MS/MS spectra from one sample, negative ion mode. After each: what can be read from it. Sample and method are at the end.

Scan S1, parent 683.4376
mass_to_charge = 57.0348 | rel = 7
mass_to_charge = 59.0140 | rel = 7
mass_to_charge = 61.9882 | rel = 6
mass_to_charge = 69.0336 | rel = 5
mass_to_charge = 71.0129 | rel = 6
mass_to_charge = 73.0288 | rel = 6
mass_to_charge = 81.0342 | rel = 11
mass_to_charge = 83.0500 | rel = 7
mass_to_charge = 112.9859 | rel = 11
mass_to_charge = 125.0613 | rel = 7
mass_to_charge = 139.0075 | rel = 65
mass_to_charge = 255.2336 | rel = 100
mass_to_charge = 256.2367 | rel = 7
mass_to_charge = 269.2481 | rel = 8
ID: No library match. No confident formula. Fragments with one fitting formula: 83.0500 C5H7O-, 59.0140 C2H3O2-, 57.0348 C3H5O-. RT 7.4 min. Energy setting: 28.

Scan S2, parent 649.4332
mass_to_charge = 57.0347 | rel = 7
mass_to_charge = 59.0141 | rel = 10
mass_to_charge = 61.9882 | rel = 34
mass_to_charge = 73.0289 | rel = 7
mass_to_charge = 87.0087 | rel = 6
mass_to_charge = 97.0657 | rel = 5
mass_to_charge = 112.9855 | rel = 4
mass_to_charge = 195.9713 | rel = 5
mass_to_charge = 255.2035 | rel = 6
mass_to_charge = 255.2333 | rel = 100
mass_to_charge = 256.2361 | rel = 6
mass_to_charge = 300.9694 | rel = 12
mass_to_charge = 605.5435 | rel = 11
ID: Tentative composition C37H61O9-. RT 7.3 min. Energy setting: 28.

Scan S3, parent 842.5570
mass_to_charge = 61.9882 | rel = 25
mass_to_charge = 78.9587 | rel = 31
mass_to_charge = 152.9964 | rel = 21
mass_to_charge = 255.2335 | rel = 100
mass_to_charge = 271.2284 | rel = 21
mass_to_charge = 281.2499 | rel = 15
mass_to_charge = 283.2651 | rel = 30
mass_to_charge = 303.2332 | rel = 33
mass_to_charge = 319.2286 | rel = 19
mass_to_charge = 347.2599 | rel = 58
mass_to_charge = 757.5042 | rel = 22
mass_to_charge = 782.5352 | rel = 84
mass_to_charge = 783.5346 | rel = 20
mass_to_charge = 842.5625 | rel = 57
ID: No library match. No confident formula. Losses from the precursor: C2H4O2 to 782.5352. RT 7.3 min. Energy setting: 28.

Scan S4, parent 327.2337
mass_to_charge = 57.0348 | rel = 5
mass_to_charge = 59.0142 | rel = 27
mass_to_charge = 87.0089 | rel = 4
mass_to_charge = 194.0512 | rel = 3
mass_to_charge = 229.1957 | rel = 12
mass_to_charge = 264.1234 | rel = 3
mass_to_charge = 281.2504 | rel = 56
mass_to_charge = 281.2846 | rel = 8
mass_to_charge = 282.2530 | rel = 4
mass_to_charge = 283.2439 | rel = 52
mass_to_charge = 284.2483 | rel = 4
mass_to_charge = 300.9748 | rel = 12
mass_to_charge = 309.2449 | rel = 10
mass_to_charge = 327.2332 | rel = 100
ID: Ion formula C22H31O2-; adduct and structure open. RT 7.5 min. Energy setting: 28.

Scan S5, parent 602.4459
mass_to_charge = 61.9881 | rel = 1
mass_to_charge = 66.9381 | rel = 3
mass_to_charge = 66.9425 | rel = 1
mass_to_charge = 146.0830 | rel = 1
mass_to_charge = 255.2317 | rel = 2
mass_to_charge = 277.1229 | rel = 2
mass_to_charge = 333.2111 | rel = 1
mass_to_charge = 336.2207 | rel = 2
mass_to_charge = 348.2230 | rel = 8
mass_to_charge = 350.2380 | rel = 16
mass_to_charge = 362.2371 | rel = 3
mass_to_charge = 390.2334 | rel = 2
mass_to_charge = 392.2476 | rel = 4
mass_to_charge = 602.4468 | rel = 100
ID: Tentative composition C33H64NO6S-. RT 7.4 min. Energy setting: 28.
Candidates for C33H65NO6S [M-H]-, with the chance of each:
- 8% CCCCCCC=CCCCCCCC(O)C(=O)N(CC(O)CCCCCCCCCCCCCC)CS(=O)(=O)O
- 3% CCCCCCCCC=CCCCCC(O)C(=O)NC(CS(=O)(=O)O)C(O)CCCCCCCCCCCCCC
- 89% not listed

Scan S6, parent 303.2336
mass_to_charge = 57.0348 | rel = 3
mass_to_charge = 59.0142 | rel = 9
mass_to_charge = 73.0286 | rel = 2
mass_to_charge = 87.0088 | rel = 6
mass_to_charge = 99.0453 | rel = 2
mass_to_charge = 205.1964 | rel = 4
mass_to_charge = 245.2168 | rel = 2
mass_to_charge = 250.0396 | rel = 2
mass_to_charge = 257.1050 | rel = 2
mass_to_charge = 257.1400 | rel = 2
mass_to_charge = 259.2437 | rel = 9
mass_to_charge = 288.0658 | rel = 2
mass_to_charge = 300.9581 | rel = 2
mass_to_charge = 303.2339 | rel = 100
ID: Tentative composition C20H31O2-. A better scan would help confirm this. RT 7.5 min. Energy setting: 28.

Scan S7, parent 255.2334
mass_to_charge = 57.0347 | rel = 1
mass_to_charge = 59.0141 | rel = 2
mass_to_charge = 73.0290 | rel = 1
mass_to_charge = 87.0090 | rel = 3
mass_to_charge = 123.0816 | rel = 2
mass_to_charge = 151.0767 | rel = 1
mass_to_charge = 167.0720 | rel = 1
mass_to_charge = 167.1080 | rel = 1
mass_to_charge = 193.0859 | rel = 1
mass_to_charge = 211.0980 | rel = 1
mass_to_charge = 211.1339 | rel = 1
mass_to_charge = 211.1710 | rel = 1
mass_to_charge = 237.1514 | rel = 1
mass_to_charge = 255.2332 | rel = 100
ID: Ion C16H31O2-, likely [M-H]- of C16H32O2; structure open. RT 7.3 min. Energy setting: 28.

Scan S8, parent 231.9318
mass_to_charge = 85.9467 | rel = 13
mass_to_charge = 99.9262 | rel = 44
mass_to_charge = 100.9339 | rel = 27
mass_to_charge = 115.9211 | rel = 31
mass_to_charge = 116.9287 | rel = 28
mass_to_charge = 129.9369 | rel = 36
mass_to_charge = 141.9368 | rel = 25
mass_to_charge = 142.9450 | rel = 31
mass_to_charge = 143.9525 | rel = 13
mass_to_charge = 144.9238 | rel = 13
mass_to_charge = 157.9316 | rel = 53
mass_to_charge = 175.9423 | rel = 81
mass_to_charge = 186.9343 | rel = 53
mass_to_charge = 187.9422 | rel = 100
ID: Likely inorganic or metal-containing ion. RT 7.4 min. Energy setting: 28.

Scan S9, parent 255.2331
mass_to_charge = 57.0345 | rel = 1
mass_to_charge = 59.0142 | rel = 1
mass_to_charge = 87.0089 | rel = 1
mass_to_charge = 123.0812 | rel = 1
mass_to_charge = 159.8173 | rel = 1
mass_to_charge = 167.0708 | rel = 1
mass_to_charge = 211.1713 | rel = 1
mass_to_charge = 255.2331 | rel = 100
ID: Ion formula C16H31O2-; adduct and structure open. May be an in-source fragment. RT 7.4 min. Energy setting: 28.

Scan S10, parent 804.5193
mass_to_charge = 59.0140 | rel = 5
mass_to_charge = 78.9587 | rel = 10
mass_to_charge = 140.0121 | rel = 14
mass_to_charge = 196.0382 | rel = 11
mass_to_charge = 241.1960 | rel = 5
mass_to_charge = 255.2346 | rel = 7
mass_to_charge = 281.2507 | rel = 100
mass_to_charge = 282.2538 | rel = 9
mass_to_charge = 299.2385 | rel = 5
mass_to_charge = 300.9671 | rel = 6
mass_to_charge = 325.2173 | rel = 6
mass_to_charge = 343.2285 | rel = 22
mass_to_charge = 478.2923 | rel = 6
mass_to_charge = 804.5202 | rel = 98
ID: Ion formula C45H75NO9P-; adduct and structure open. RT 7.4 min. Energy setting: 28.

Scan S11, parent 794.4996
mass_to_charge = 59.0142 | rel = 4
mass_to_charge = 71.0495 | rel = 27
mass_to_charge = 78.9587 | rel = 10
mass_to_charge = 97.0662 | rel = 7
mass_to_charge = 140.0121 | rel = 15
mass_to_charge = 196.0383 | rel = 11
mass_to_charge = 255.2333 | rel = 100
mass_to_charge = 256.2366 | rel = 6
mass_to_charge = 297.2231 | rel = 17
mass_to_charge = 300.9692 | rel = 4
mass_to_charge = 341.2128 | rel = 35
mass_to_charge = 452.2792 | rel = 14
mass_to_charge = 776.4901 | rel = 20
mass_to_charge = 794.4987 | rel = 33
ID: Ion C43H73NO10P-, likely [M-H]- of C43H74NO10P; structure open. Class: Glycerophospholipids. RT 7.4 min. Energy setting: 28.

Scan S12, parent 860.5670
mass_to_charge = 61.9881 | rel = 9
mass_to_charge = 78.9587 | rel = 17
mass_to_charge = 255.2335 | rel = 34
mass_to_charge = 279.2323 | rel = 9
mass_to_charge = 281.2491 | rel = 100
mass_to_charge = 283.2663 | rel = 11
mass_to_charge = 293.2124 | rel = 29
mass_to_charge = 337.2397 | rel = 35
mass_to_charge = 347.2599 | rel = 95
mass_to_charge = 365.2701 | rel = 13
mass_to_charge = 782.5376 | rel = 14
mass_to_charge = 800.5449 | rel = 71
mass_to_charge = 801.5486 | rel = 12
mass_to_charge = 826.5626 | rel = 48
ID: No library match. No confident formula. Losses from the precursor: C2H4O2 to 800.5449. RT 7.3 min. Energy setting: 28.

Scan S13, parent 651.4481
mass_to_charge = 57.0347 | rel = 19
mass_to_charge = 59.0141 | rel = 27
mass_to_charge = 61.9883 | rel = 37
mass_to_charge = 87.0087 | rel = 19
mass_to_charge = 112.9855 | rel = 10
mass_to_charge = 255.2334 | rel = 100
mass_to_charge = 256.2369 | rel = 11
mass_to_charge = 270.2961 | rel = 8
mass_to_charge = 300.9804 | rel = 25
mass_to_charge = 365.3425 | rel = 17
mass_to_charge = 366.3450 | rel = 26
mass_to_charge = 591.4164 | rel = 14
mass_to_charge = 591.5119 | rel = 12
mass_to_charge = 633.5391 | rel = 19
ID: Tentative composition C35H62F3O7-. Another ion of the same compound would help confirm this. RT 7.5 min. Energy setting: 28.

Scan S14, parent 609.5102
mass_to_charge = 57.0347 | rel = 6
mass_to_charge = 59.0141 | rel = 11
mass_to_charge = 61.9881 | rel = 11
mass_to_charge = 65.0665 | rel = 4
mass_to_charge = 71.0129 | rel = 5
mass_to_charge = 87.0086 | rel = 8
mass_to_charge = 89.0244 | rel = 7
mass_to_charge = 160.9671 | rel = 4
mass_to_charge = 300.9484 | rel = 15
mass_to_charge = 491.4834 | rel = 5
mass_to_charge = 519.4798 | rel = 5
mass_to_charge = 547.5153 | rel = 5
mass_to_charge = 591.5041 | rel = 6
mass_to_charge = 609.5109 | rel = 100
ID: Assigned ions: 89.0244 C3H5O3-, 87.0086 C3H3O3-, 59.0141 C2H3O2-, 57.0347 C3H5O-. Tentative composition C37H69O6-. RT 7.5 min. Energy setting: 28.

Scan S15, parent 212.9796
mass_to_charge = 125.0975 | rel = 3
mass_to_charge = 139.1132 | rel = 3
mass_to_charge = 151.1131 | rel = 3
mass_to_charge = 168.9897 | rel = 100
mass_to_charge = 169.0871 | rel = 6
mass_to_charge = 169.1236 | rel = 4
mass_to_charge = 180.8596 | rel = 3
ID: [M-H]- of C4HF7O2; probably PFBA, O=C(O)C(F)(F)C(F)(F)C(F)(F)F or a near isomer. RT 7.5 min. Energy setting: 28.
Candidates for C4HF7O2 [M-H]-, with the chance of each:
- 49% PFBA, O=C(O)C(F)(F)C(F)(F)C(F)(F)F
- 51% not listed

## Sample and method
Organism or sample type: Mus musculus
Acquired on: Thermo Q Exactive HF hybrid Orbitrap
Run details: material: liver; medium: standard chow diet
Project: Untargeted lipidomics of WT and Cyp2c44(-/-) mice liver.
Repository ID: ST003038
